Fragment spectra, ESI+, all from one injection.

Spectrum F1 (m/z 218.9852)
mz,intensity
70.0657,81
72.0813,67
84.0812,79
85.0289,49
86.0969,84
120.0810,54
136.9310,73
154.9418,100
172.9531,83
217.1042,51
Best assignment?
Likely inorganic or metal-containing ion. This scan alone may not settle the call. Estimated probability 0.78. Elutes at 2.0 min.

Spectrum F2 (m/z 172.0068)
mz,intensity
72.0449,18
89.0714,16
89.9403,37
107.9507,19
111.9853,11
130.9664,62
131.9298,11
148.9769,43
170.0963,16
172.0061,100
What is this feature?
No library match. No confident formula. Losses from the precursor: C2H4O2 to 111.9853. Elutes at 2.0 min.

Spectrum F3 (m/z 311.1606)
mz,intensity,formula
70.0657,100,C4H8N+
72.0813,53,C4H10N+
84.0449,26,C4H6NO+
84.0812,97,C5H10N+
86.0967,36,C5H12N+
91.0547,23,C7H7+
120.0809,30,C8H10N+
129.1023,29,C6H13N2O+
140.0705,26,C7H10NO2+
311.1599,60,C15H23N2O5+ (precursor)
Best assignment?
Ion formula probably C15H23N2O5+. The call may need more than this one scan. Estimated probability 0.62. Elutes at 1.8 min.

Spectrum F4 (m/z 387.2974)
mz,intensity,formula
70.0657,54,C4H8N+
72.0813,26,C4H10N+
84.0448,21,C4H6NO+
84.0812,100,C5H10N+
85.0846,6,
86.0967,19,C5H12N+
110.0715,6,C5H8N3+
116.0708,7,C5H10NO2+
129.1023,17,C6H13N2O+
387.2971,36,C19H39N4O4+ (precursor)
What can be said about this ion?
Likely formula C19H38N4O4 ([M+H]+, ion C19H39N4O4+). Estimated probability 0.82. Elutes at 1.9 min.
Possible structures for C19H38N4O4 [M+H]+ (probability): CCC(C)C(NC(=O)C(NC(=O)C(N)CCCCN(C)C)C(C)C)C(=O)O (in silico): 0.05; CC(C)CC(NC(=O)C(NC(=O)C(N)CCCCN(C)C)C(C)C)C(=O)O (in silico): 0.05; something else: 0.90

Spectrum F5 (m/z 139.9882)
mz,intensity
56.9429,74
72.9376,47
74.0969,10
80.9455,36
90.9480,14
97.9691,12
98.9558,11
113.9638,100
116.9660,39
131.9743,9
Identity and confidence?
Likely inorganic or metal-containing ion. Estimated probability 0.80. Elutes at 1.9 min.

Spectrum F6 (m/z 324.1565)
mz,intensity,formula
60.0451,20,C2H6NO+
70.0657,100,C4H8N+
72.0814,26,C4H10N+
84.0449,24,C4H6NO+
84.0812,78,C5H10N+
86.0969,24,C5H12N+
110.0715,16,C5H8N3+
120.0809,41,C8H10N+
129.1023,31,C6H13N2O+
166.0862,26,C9H12NO2+
Which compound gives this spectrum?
Likely formula C15H21N3O5 ([M+H]+, ion C15H22N3O5+). Class: Polypeptides. Estimated probability 0.98. Elutes at 2.0 min.
Possible structures for C15H21N3O5 [M+H]+ (probability): Ala-Ser-Phe, CC(N)C(=O)NC(CO)C(=O)NC(Cc1ccccc1)C(=O)O: 0.29; Ser-Ala-Phe, CC(NC(=O)C(N)CO)C(=O)NC(Cc1ccccc1)C(=O)O: 0.08; something else: 0.63

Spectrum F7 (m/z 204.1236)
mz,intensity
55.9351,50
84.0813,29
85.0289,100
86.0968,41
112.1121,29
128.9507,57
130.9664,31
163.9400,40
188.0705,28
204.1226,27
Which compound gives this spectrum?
Ion formula probably C9H18NO4+. Some main peaks are unassigned, so the spectrum may be mixed. Elutes at 1.9 min.

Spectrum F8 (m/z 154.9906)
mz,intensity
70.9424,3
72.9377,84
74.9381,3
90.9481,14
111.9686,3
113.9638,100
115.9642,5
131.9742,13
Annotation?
Likely inorganic or metal-containing ion. Estimated probability 0.80. Elutes at 1.8 min.

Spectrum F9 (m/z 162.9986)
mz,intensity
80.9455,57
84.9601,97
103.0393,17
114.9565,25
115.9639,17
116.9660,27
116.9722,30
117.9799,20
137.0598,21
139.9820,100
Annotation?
Likely inorganic or metal-containing ion. Estimated probability 0.80. Elutes at 1.7 min.

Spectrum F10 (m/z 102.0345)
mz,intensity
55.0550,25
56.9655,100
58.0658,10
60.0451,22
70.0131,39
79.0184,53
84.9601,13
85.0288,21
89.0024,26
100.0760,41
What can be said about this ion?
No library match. No confident formula. Elutes at 1.9 min.

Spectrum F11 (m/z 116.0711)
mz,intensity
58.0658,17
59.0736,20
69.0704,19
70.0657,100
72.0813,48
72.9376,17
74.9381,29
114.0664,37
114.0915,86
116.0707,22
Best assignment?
Likely formula C5H9NO2 ([M+H]+, ion C5H10NO2+). Elutes at 1.7 min.

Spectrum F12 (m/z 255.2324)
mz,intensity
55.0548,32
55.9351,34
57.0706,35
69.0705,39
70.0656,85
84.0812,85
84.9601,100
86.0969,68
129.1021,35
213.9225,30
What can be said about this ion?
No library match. No confident formula. By mass alone: 69.0705 C5H9+, 57.0706 C4H9+, 55.0548 C4H7+. Elutes at 1.7 min.

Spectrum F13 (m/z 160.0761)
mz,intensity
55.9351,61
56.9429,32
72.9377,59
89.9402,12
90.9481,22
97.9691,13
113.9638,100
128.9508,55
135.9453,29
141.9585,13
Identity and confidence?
Ion formula probably C10H10NO+. Some main peaks are unassigned, so the spectrum may be mixed. Elutes at 1.8 min.

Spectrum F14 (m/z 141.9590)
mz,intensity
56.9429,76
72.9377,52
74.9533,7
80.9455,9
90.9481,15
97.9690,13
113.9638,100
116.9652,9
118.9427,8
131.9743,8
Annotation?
Likely inorganic or metal-containing ion. Estimated probability 0.80. Elutes at 1.8 min.

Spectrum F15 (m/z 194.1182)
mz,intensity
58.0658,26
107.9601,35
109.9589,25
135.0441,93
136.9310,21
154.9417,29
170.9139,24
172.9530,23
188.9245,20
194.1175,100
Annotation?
Likely formula C11H15NO2 ([M+H]+, ion C11H16NO2+). Elutes at 1.8 min.

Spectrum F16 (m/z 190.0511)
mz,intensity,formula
105.9632,16,
121.9662,9,
134.0600,8,C8H8NO+
144.0443,7,C9H6NO+
146.0599,6,C9H8NO+
149.9528,7,
162.0548,100,C9H8NO2+
163.0583,9,
167.9770,6,
190.0495,12,C10H8NO3+ (precursor)
Identity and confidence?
Likely Kynurenic acid, O=C(O)c1cc(=O)c2ccccc2[nH]1 (C10H7NO3, [M+H]+). Class: Quinolines and derivatives. Estimated probability 0.78. Elutes at 2.2 min.
Possible structures for C10H7NO3 [M+H]+ (probability): Kynurenic acid, O=C(O)c1cc(=O)c2ccccc2[nH]1: 0.78; something else: 0.22

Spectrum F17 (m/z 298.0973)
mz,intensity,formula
55.0549,8,C4H7+
69.0703,14,C5H9+
70.0657,44,C4H8N+
72.0813,13,C4H10N+
81.0704,7,C6H9+
84.0448,8,C4H6NO+
84.0813,25,C5H10N+
85.0289,9,C4H5O2+
86.0967,17,C5H12N+
136.0617,100,C5H6N5+ protonated adenine
Which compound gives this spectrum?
Likely 5'-methylthioadenosine, CSCC1OC(n2cnc3c(N)ncnc32)C(O)C1O (C11H15N5O3S, [M+H]+). Class: 5'-deoxyribonucleosides. Estimated probability 0.79. Elutes at 1.7 min.
Possible structures for C11H15N5O3S [M+H]+ (probability): 5'-methylthioadenosine, CSCC1OC(n2cnc3c(N)ncnc32)C(O)C1O: 0.79; something else: 0.21

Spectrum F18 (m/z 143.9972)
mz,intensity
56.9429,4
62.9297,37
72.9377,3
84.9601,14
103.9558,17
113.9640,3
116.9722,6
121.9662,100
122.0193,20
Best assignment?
Likely inorganic or metal-containing ion. This scan alone may not settle the call. Estimated probability 0.78. Elutes at 1.9 min.

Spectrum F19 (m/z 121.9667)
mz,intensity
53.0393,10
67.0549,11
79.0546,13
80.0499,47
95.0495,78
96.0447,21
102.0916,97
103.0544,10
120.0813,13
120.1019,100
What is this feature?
Likely inorganic or metal-containing ion. This scan alone may not settle the call. Estimated probability 0.78. Elutes at 1.8 min.

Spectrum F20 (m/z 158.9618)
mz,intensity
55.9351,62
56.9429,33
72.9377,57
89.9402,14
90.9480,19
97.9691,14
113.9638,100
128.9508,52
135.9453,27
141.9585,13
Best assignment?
Likely inorganic or metal-containing ion. Estimated probability 0.80. Elutes at 1.8 min.

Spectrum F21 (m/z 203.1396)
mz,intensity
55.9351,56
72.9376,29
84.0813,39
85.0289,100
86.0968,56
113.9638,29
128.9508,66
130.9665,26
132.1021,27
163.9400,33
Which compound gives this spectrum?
The ion is C9H19N2O3+. This scan alone may not settle the call. Some main peaks are unassigned, so the spectrum may be mixed. Elutes at 1.8 min.

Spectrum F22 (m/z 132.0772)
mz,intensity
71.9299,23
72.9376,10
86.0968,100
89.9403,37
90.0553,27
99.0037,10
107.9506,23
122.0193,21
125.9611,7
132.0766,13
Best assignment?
The ion is C4H10N3O2+. Some main peaks are unassigned, so the spectrum may be mixed. Elutes at 1.8 min.

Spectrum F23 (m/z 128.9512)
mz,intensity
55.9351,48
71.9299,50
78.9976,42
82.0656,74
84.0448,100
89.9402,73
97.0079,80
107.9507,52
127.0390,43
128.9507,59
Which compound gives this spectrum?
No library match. No confident formula. Elutes at 1.9 min.

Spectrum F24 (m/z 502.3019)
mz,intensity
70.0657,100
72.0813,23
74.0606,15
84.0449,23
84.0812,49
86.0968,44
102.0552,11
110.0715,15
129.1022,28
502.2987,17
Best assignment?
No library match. No confident formula. By mass alone: 110.0715 C5H8N3+, 102.0552 C4H8NO2+, 86.0968 C5H12N+, 84.0812 C5H10N+, 84.0449 C4H6NO+, 74.0606 C3H8NO+, 72.0813 C4H10N+, 70.0657 C4H8N+. Often a marker: 86.0968 (leucine or isoleucine immonium), 84.0812 (lysine or pipecolate immonium), 84.0449 (glutamate or glutamine fragment); isomers are possible. Elutes at 2.2 min.

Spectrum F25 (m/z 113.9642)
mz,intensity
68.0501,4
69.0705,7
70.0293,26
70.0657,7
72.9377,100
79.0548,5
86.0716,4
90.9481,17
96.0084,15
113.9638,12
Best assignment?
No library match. No confident formula. Elutes at 1.9 min.

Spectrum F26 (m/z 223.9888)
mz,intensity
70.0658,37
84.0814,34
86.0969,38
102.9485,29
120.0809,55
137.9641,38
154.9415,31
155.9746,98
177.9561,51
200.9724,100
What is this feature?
Likely inorganic or metal-containing ion. This scan alone may not settle the call. Estimated probability 0.78. Elutes at 1.8 min.

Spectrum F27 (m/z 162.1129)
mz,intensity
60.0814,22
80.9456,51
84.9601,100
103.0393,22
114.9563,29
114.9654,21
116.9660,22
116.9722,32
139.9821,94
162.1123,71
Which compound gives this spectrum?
Ion formula probably C7H16NO3+. Some main peaks are unassigned, so the spectrum may be mixed. Elutes at 1.9 min.

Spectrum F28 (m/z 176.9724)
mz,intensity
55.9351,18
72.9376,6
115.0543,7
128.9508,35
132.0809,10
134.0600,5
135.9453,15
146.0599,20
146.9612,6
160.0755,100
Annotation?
Reads as iron adduct ion (FeC3H7NO4+). Estimated probability 0.90. Elutes at 1.8 min.

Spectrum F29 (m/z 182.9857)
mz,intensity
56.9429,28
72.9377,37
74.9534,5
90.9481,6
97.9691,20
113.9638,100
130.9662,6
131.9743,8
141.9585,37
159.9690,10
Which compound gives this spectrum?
Likely inorganic or metal-containing ion. Estimated probability 0.80. Elutes at 1.8 min.

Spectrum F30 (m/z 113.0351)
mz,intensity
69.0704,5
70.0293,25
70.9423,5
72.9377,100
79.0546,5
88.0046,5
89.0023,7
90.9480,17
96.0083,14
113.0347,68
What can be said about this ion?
The ion is C4H5N2O2+. This scan alone may not settle the call. Some main peaks are unassigned, so the spectrum may be mixed. Elutes at 1.9 min.

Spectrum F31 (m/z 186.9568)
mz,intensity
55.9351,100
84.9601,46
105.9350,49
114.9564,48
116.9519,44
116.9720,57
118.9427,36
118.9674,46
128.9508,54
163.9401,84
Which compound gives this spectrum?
Likely inorganic or metal-containing ion. Estimated probability 0.80. Elutes at 1.9 min.

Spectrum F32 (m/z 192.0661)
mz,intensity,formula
105.9632,22,
107.9601,14,
123.9644,10,
135.0440,20,C8H7O2+
146.0600,100,C9H8NO+
147.0634,9,
149.9525,7,
167.9771,6,
170.9139,6,
192.0652,6,C10H10NO3+ (precursor)
Identity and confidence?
Likely formula C10H9NO3 ([M+H]+, ion C10H10NO3+). This scan alone may not settle the call. Estimated probability 0.76. Elutes at 1.9 min.
Possible structures for C10H9NO3 [M+H]+ (probability): 5-hydroxyindole-3-acetic acid, O=C(O)Cc1c[nH]c2ccc(O)cc12: 0.42; something else: 0.58

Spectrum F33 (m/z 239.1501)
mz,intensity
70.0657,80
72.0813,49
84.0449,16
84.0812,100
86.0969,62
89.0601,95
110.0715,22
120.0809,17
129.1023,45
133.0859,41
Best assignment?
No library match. No confident formula. By mass alone: 120.0809 C8H10N+, 110.0715 C5H8N3+, 89.0601 C4H9O2+, 86.0969 C5H12N+, 84.0812 C5H10N+, 84.0449 C4H6NO+, 72.0813 C4H10N+, 70.0657 C4H8N+. Often a marker: 120.0809 (phenylalanine immonium), 110.0715 (histidine immonium), 89.0601 (polyethylene glycol unit); isomers are possible. Elutes at 2.0 min.

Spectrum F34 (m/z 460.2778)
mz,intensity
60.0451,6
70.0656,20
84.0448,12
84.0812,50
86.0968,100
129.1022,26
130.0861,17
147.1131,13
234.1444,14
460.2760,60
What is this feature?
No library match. No confident formula. By mass alone: 147.1131 C6H15N2O2+, 86.0968 C5H12N+, 84.0812 C5H10N+, 84.0448 C4H6NO+, 70.0656 C4H8N+, 60.0451 C2H6NO+. Often a marker: 86.0968 (leucine or isoleucine immonium), 84.0812 (lysine or pipecolate immonium), 70.0656 (proline immonium); isomers are possible. Elutes at 1.8 min.

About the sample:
MS platform: Q Exactive Plus
Study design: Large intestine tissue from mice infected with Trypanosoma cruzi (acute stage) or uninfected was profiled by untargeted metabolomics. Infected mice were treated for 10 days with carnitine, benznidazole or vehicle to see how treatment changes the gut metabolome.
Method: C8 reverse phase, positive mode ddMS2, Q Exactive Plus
Run type: pooled QC
Data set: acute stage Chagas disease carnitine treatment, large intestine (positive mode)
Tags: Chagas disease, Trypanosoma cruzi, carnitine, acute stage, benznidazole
